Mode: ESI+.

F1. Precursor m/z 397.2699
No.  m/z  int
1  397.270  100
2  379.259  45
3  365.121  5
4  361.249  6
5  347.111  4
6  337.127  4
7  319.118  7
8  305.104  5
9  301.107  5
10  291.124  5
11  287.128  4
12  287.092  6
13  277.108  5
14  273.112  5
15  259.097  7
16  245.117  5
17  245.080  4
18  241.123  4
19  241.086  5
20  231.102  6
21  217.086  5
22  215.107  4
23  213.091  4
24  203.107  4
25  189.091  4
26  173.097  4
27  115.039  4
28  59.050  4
Best ion formula, uncertain: C21H37N2O5+. A better scan would help confirm this. RT = 5.9 min

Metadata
Source given for the study: environmental samples
Extract: PPL solid-phase extraction
Method: laboratory 7
Material: algae extract 45% in marine DOM
Title: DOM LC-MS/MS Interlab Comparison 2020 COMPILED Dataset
